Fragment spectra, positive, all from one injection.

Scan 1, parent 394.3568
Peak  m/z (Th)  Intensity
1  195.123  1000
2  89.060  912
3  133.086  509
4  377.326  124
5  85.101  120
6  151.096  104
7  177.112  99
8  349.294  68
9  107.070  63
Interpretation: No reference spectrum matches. No formula scored well. By mass alone: 133.086 C6H13O3+, 107.070 C4H11O3+, 89.060 C4H9O2+, 85.101 C6H13+. Eluted at 5.6 min.

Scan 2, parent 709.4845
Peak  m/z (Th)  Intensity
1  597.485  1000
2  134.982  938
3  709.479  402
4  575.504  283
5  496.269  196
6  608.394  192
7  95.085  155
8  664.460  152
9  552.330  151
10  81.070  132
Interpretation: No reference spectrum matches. No formula scored well. By mass alone: 95.085 C7H11+, 81.070 C6H9+. Eluted at 5.6 min.

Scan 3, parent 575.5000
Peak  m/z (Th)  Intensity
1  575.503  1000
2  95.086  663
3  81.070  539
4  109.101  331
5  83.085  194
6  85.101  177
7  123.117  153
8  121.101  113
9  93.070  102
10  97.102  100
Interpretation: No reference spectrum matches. Tentative formulas, best first: C32H67N2O6+ 0.27. By mass alone: 123.117 C9H15+, 121.101 C9H13+, 109.101 C8H13+, 97.102 C7H13+, 95.086 C7H11+, 93.070 C7H9+, 85.101 C6H13+, 83.085 C6H11+, 81.070 C6H9+. Eluted at 5.6 min.

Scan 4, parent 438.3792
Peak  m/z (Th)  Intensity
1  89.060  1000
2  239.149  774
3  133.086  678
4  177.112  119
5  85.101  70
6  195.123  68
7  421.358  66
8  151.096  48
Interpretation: Likely formula C23H48O6 ([M+NH4]+, ion C23H52NO6+). Class: Organooxygen compounds. Eluted at 5.6 min.
Peak assignments: 85.101 C6H13+; 151.096 C6H15O4+; 195.123 C8H19O5+; 239.149 C10H23O6+
Chance of each structure for C23H48O6 [M+NH4]+: 2-[2-[2-[2-(2-tridecoxyethoxy)ethoxy]ethoxy]ethoxy]ethanol, CCCCCCCCCCCCCOCCOCCOCCOCCOCCO, p=0.20; CCCCCCCCCCCC(C)OCCOCCOCCOCCOCCO (in silico), p=0.11; something else, p=0.69

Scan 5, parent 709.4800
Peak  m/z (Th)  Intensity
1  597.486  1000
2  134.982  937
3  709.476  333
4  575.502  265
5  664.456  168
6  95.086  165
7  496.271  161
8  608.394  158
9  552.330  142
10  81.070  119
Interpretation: Ion formula C38H71NaO8P+; adduct and structure open. Class: Glycerophospholipids. Eluted at 5.6 min.
Peak assignments: 81.070 C6H9+; 95.086 C7H11+; 134.982 CH5NaO4P+; 709.476 C38H71NaO8P+ precursor

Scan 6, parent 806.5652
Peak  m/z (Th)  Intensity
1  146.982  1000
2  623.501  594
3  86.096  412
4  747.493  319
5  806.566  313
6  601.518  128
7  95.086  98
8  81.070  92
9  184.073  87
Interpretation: Likely formula C44H82NO8P ([M+Na]+, ion C44H82NNaO8P+). Class: Glycerophospholipids. Eluted at 5.6 min.
Peak assignments: 81.070 C6H9+; 86.096 C5H12N+; 95.086 C7H11+; 146.982 C2H5NaO4P+; 747.493 C41H73NaO8P+; 806.566 C44H82NNaO8P+ precursor

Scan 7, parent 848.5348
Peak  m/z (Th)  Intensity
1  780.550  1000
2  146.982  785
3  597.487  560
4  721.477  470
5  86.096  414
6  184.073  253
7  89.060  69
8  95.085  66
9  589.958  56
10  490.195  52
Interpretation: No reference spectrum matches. No formula scored well. By mass alone: 95.085 C7H11+, 89.060 C4H9O2+, 86.096 C5H12N+. Eluted at 5.6 min.

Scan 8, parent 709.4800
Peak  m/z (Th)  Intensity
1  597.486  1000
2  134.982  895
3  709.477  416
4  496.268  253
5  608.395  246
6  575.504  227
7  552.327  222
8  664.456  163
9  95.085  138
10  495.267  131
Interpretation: Ion formula C38H71NaO8P+; adduct and structure open. Eluted at 5.6 min.

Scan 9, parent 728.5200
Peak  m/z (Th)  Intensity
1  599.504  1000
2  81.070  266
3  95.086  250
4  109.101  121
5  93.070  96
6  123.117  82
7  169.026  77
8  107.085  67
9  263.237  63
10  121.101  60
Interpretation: Tentative composition C40H75NO8P+. Class: Glycerophospholipids. Eluted at 5.6 min.
Peak assignments: 81.070 C6H9+; 93.070 C7H9+; 95.086 C7H11+; 107.085 C8H11+; 109.101 C8H13+; 121.101 C9H13+; 123.117 C9H15+; 169.026 C4H10O5P+; 263.237 C18H31O+; 599.504 C39H67O4+

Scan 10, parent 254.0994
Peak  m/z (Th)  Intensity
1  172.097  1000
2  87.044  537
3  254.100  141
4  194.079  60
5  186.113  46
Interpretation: Tentatively 2-[acetyl(2-acetyloxyethyl)amino]ethyl acetate, CC(=O)OCCN(CCOC(C)=O)C(C)=O (C10H17NO5, [M+Na]+). Eluted at 5.6 min.
Peak assignments: 87.044 C4H7O2+; 172.097 C8H14NO3+; 186.113 C9H16NO3+; 194.079 C8H13NNaO3+; 254.100 C10H17NNaO5+ precursor
Chance of each structure for C10H17NO5 [M+Na]+: 2-[acetyl(2-acetyloxyethyl)amino]ethyl acetate, CC(=O)OCCN(CCOC(C)=O)C(C)=O, p=0.65; something else, p=0.35

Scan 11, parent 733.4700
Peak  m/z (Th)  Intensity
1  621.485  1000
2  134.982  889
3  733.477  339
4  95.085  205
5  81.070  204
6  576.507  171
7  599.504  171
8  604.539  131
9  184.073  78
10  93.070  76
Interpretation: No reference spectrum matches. No formula scored well. By mass alone: 95.085 C7H11+, 93.070 C7H9+, 81.070 C6H9+. Eluted at 5.6 min.

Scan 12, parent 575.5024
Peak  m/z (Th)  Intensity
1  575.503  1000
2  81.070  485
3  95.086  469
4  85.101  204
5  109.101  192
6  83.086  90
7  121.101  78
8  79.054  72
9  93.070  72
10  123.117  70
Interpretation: Likely formula C37H68O5 ([M+H-H2O]+, ion C37H67O4+). Class: Glycerolipids. A better scan would help confirm this. Eluted at 5.7 min.
Peak assignments: 79.054 C6H7+; 81.070 C6H9+; 83.086 C6H11+; 85.101 C6H13+; 93.070 C7H9+; 95.086 C7H11+; 109.101 C8H13+; 121.101 C9H13+; 123.117 C9H15+; 575.503 C37H67O4+ precursor

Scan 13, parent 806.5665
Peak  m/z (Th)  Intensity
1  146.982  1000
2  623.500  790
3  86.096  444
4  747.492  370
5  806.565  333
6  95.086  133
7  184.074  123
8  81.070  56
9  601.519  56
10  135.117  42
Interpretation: Likely formula C44H82NO8P ([M+Na]+, ion C44H82NNaO8P+). Class: Glycerophospholipids. Eluted at 5.7 min.
Peak assignments: 81.070 C6H9+; 86.096 C5H12N+; 95.086 C7H11+; 135.117 C10H15+; 146.982 C2H5NaO4P+; 747.492 C41H73NaO8P+; 806.565 C44H82NNaO8P+ precursor

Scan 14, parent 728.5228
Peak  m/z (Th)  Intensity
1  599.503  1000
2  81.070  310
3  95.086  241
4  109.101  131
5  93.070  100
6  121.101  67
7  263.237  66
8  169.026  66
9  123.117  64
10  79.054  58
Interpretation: [M+NH4]+ of C40H71O8P; probably CCCCCC=CCC=CCCCCCCCC(=O)OCC(COP(=O)(O)OC)OC(=O)CCCCCCCC=CCC=CCCCCC or a near isomer. Class: Glycerophospholipids. Eluted at 5.7 min.
Peak assignments: 79.054 C6H7+; 81.070 C6H9+; 93.070 C7H9+; 95.086 C7H11+; 109.101 C8H13+; 121.101 C9H13+; 123.117 C9H15+; 169.026 C4H10O5P+; 263.237 C18H31O+; 599.503 C39H67O4+
Chance of each structure for C40H71O8P [M+NH4]+: CCCCCC=CCC=CCCCCCCCC(=O)OCC(COP(=O)(O)OC)OC(=O)CCCCCCCC=CCC=CCCCCC, p=0.74; CCC=CCC=CCC=CCCCCCCCCCC(=O)OC(COC(=O)CCCCCCCC=CCCCCCC)COP(=O)(O)OC, p=0.03; something else, p=0.23

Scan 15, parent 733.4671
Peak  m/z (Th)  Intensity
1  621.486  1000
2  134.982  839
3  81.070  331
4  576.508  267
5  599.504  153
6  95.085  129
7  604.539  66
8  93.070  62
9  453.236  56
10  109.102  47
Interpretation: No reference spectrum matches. No formula scored well. By mass alone: 95.085 C7H11+, 93.070 C7H9+, 81.070 C6H9+. Eluted at 5.7 min.

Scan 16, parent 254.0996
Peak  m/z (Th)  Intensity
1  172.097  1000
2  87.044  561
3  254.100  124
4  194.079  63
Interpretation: Tentatively 2-[acetyl(2-acetyloxyethyl)amino]ethyl acetate, CC(=O)OCCN(CCOC(C)=O)C(C)=O (C10H17NO5, [M+Na]+). Class: Carboxylic acids and derivatives. Eluted at 5.7 min.
Peak assignments: 87.044 C4H7O2+; 172.097 C8H14NO3+; 194.079 C8H13NNaO3+; 254.100 C10H17NNaO5+ precursor
Chance of each structure for C10H17NO5 [M+Na]+: 2-[acetyl(2-acetyloxyethyl)amino]ethyl acetate, CC(=O)OCCN(CCOC(C)=O)C(C)=O, p=0.65; something else, p=0.35

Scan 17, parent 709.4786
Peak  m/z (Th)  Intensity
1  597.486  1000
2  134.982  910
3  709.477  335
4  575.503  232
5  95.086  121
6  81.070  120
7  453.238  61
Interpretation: Likely formula C38H71O8P ([M+Na]+, ion C38H71NaO8P+). Class: Glycerophospholipids. Eluted at 5.8 min.
Peak assignments: 81.070 C6H9+; 95.086 C7H11+; 134.982 CH5NaO4P+; 453.238 C22H39NaO6P+; 709.477 C38H71NaO8P+ precursor
Chance of each structure for C38H71O8P [M+Na]+: CCCCCC=CCC=CCCCCCCCC(=O)OC(COC(=O)CCCCCCCCCCCCCCC)COP(=O)(O)OC, p=0.30; CCCCCC=CCC=CCCCCCCCC(=O)OCC(COP(=O)(O)OC)OC(=O)CCCCCCCCCCCCCCC (in silico), p=0.05; CCCCCCC=CCC=CCCCCCCCC(=O)OC(COC(=O)CCCCCCCCCCCCCC)COP(=O)(O)OC, p=0.04; CCCCCC=CCC=CCCCCCCCCCC(=O)OC(COC(=O)CCCCCCCCCCCCC)COP(=O)(O)OC, p=0.03; something else, p=0.58

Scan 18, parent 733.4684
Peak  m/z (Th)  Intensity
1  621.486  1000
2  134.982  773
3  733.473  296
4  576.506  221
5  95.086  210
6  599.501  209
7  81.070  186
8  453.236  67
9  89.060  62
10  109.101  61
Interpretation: Tentative composition C40H69NaO8P+. The selected precursor is its M+2 isotope peak. Eluted at 5.8 min.

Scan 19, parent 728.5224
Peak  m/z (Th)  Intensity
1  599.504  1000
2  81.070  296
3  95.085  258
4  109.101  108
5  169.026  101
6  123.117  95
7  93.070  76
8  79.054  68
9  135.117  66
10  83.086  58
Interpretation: [M+NH4]+ of C40H71O8P; probably CCCCCC=CCC=CCCCCCCCC(=O)OCC(COP(=O)(O)OC)OC(=O)CCCCCCCC=CCC=CCCCCC or a near isomer. Eluted at 5.8 min.
Peak assignments: 79.054 C6H7+; 81.070 C6H9+; 83.086 C6H11+; 93.070 C7H9+; 95.085 C7H11+; 109.101 C8H13+; 123.117 C9H15+; 135.117 C10H15+; 169.026 C4H10O5P+; 599.504 C39H67O4+
Chance of each structure for C40H71O8P [M+NH4]+: CCCCCC=CCC=CCCCCCCCC(=O)OCC(COP(=O)(O)OC)OC(=O)CCCCCCCC=CCC=CCCCCC, p=0.74; CCC=CCC=CCC=CCCCCCCCCCC(=O)OC(COC(=O)CCCCCCCC=CCCCCCC)COP(=O)(O)OC, p=0.03; something else, p=0.23

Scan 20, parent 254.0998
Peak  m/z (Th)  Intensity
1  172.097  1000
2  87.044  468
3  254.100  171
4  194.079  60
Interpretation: Tentatively 2-[acetyl(2-acetyloxyethyl)amino]ethyl acetate, CC(=O)OCCN(CCOC(C)=O)C(C)=O (C10H17NO5, [M+Na]+). Class: Carboxylic acids and derivatives. Eluted at 5.8 min.
Peak assignments: 87.044 C4H7O2+; 172.097 C8H14NO3+; 194.079 C8H13NNaO3+; 254.100 C10H17NNaO5+ precursor
Chance of each structure for C10H17NO5 [M+Na]+: 2-[acetyl(2-acetyloxyethyl)amino]ethyl acetate, CC(=O)OCCN(CCOC(C)=O)C(C)=O, p=0.65; something else, p=0.35

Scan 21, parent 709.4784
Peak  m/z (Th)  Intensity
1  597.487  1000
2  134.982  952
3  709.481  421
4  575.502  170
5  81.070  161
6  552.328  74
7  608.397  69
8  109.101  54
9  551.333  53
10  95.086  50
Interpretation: Likely formula C38H71O8P ([M+Na]+, ion C38H71NaO8P+). Class: Glycerophospholipids. Eluted at 5.9 min.
Peak assignments: 81.070 C6H9+; 95.086 C7H11+; 109.101 C8H13+; 134.982 CH5NaO4P+; 709.481 C38H71NaO8P+ precursor
Chance of each structure for C38H71O8P [M+Na]+: CCCCCC=CCC=CCCCCCCCC(=O)OC(COC(=O)CCCCCCCCCCCCCCC)COP(=O)(O)OC, p=0.30; CCCCCC=CCC=CCCCCCCCC(=O)OCC(COP(=O)(O)OC)OC(=O)CCCCCCCCCCCCCCC (in silico), p=0.05; CCCCCCC=CCC=CCCCCCCCC(=O)OC(COC(=O)CCCCCCCCCCCCCC)COP(=O)(O)OC, p=0.04; CCCCCC=CCC=CCCCCCCCCCC(=O)OC(COC(=O)CCCCCCCCCCCCC)COP(=O)(O)OC, p=0.03; something else, p=0.58

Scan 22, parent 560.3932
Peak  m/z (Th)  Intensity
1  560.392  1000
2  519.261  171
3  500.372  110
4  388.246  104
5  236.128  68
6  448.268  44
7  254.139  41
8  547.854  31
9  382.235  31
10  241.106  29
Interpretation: Tentative composition C31H55NNaO6+. This ion alone may not settle the call. Eluted at 5.9 min.
Peak assignments: 236.128 C13H18NO3+; 241.106 C10H18NaO5+; 254.139 C13H20NO4+; 382.235 C21H34O6+•; 388.246 C21H35NNaO4+; 448.268 C23H39NNaO6+; 500.372 C29H51NNaO4+; 560.392 C31H55NNaO6+ precursor

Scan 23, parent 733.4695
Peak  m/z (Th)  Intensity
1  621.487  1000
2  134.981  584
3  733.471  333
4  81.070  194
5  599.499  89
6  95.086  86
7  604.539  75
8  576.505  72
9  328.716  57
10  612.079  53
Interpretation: Likely formula C40H69O8P ([M+Na]+, ion C40H69NaO8P+). The selected precursor is its M+2 isotope peak. Eluted at 5.9 min.

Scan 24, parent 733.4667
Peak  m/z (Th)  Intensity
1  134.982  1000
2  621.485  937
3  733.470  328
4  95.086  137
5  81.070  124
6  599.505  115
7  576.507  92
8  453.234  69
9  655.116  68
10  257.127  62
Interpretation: Tentative composition C40H69NaO8P+. The selected precursor is its M+2 isotope peak. Eluted at 5.9 min.

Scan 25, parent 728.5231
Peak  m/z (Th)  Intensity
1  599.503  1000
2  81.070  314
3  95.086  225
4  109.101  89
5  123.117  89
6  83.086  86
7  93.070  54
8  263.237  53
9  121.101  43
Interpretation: [M+NH4]+ of C40H71O8P; probably CCCCCC=CCC=CCCCCCCCC(=O)OCC(COP(=O)(O)OC)OC(=O)CCCCCCCC=CCC=CCCCCC or a near isomer. Class: Glycerophospholipids. Eluted at 5.9 min.
Peak assignments: 81.070 C6H9+; 83.086 C6H11+; 93.070 C7H9+; 95.086 C7H11+; 109.101 C8H13+; 121.101 C9H13+; 123.117 C9H15+; 263.237 C18H31O+; 599.503 C39H67O4+
Chance of each structure for C40H71O8P [M+NH4]+: CCCCCC=CCC=CCCCCCCCC(=O)OCC(COP(=O)(O)OC)OC(=O)CCCCCCCC=CCC=CCCCCC, p=0.73; CCC=CCC=CCC=CCCCCCCCCCC(=O)OC(COC(=O)CCCCCCCC=CCCCCCC)COP(=O)(O)OC, p=0.03; something else, p=0.24

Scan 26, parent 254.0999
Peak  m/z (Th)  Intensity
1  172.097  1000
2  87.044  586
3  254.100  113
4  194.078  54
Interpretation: Tentatively 2-[acetyl(2-acetyloxyethyl)amino]ethyl acetate, CC(=O)OCCN(CCOC(C)=O)C(C)=O (C10H17NO5, [M+Na]+). Class: Carboxylic acids and derivatives. Eluted at 5.9 min.
Peak assignments: 87.044 C4H7O2+; 172.097 C8H14NO3+; 194.078 C8H13NNaO3+; 254.100 C10H17NNaO5+ precursor
Chance of each structure for C10H17NO5 [M+Na]+: 2-[acetyl(2-acetyloxyethyl)amino]ethyl acetate, CC(=O)OCCN(CCOC(C)=O)C(C)=O, p=0.65; something else, p=0.35

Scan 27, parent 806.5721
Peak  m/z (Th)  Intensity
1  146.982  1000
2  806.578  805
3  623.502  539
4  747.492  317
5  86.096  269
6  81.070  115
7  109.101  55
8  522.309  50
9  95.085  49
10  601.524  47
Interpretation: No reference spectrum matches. No formula scored well. By mass alone: 109.101 C8H13+, 86.096 C5H12N+, 81.070 C6H9+. Eluted at 6.0 min.

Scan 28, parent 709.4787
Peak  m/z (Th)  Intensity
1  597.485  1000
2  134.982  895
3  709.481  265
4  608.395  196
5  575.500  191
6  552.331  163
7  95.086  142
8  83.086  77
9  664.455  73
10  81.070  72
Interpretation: Likely formula C38H71O8P ([M+Na]+, ion C38H71NaO8P+). Eluted at 6.0 min.
Peak assignments: 81.070 C6H9+; 83.086 C6H11+; 95.086 C7H11+; 134.982 CH5NaO4P+; 575.500 C35H68NaO4+; 709.481 C38H71NaO8P+ precursor
Chance of each structure for C38H71O8P [M+Na]+: CCCCCC=CCC=CCCCCCCCC(=O)OC(COC(=O)CCCCCCCCCCCCCCC)COP(=O)(O)OC, p=0.30; CCCC=CCC=CCCCCCCCC(=O)OC(COC(=O)CCCCCCCCCCCCCCCCC)COP(=O)(O)OC, p=0.05; CCCCCCC=CCC=CCCCCCCCC(=O)OC(COC(=O)CCCCCCCCCCCCCC)COP(=O)(O)OC, p=0.05; CCCCC=CCCCCCCCC(=O)OCC(COP(=O)(O)OC)OC(=O)CCCCCCCCCC=CCCCCCCCC, p=0.04; CCCCC=CCC=CCCCCCCCC(=O)OC(COC(=O)CCCCCCCCCCCCCCCC)COP(=O)(O)OC, p=0.03; something else, p=0.53

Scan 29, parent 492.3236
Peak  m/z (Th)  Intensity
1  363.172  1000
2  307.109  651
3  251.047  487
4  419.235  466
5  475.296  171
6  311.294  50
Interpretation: Tentatively bis(2,4-ditert-butylphenyl) hydrogen phosphate, CC(C)(C)c1ccc(OP(=O)(O)Oc2ccc(C(C)(C)C)cc2C(C)(C)C)c(C(C)(C)C)c1 (C28H43O4P, [M+NH4]+). Eluted at 6.0 min.
Peak assignments: 251.047 C12H12O4P+; 307.109 C16H20O4P+; 363.172 C20H28O4P+; 419.235 C24H36O4P+; 475.296 C28H44O4P+
Chance of each structure for C28H43O4P [M+NH4]+: bis(2,4-ditert-butylphenyl) hydrogen phosphate, CC(C)(C)c1ccc(OP(=O)(O)Oc2ccc(C(C)(C)C)cc2C(C)(C)C)c(C(C)(C)C)c1, p=0.64; bis(2,6-ditert-butylphenyl) hydrogen phosphate, CC(C)(C)c1cccc(C(C)(C)C)c1OP(=O)(O)Oc1c(C(C)(C)C)cccc1C(C)(C)C, p=0.04; bis(3,5-ditert-butylphenyl) hydrogen phosphate, CC(C)(C)c1cc(OP(=O)(O)Oc2cc(C(C)(C)C)cc(C(C)(C)C)c2)cc(C(C)(C)C)c1, p=0.03; something else, p=0.29

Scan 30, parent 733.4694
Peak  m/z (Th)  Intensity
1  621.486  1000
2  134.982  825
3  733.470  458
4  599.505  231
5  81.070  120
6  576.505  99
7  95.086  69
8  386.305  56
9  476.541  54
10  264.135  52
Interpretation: Tentative composition C40H69NaO8P+. The selected precursor is its M+2 isotope peak. Eluted at 6.0 min.

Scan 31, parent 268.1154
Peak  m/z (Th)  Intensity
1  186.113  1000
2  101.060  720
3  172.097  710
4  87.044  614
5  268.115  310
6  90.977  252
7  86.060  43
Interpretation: Likely formula C11H19NO5 ([M+Na]+, ion C11H19NNaO5+). This ion alone may not settle the call. Eluted at 6.0 min.
Peak assignments: 86.060 C4H8NO+; 87.044 C4H7O2+; 101.060 C5H9O2+; 172.097 C8H14NO3+; 186.113 C9H16NO3+; 268.115 C11H19NNaO5+ precursor

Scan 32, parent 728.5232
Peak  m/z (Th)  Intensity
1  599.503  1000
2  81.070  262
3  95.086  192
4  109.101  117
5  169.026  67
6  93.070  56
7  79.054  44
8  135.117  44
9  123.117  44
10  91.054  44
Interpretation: [M+NH4]+ of C40H71O8P; probably CCCCCC=CCC=CCCCCCCCC(=O)OCC(COP(=O)(O)OC)OC(=O)CCCCCCCC=CCC=CCCCCC or a near isomer. Eluted at 6.0 min.
Peak assignments: 79.054 C6H7+; 81.070 C6H9+; 91.054 C7H7+; 93.070 C7H9+; 95.086 C7H11+; 109.101 C8H13+; 123.117 C9H15+; 135.117 C10H15+; 169.026 C4H10O5P+; 599.503 C39H67O4+
Chance of each structure for C40H71O8P [M+NH4]+: CCCCCC=CCC=CCCCCCCCC(=O)OCC(COP(=O)(O)OC)OC(=O)CCCCCCCC=CCC=CCCCCC, p=0.73; CCC=CCC=CCC=CCCCCCCCCCC(=O)OC(COC(=O)CCCCCCCC=CCCCCCC)COP(=O)(O)OC, p=0.03; something else, p=0.24

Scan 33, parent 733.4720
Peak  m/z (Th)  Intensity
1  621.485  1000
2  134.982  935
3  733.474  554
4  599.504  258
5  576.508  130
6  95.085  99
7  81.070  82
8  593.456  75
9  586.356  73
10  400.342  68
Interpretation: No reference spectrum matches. No formula scored well. By mass alone: 95.085 C7H11+, 81.070 C6H9+. Eluted at 6.1 min.

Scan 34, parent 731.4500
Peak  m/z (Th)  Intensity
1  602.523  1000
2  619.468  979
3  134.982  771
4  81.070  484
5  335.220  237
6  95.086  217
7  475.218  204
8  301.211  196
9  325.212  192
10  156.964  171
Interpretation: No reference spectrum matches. No formula scored well. By mass alone: 95.086 C7H11+, 81.070 C6H9+. Eluted at 6.1 min.

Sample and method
Sample origin: Zea mays
Instrument: Q-Exactive
Preparation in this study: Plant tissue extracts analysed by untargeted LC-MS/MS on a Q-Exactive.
Run details: material: root; time: time point T2; treatment: uninoculated control
Title: Corn Time Laps II
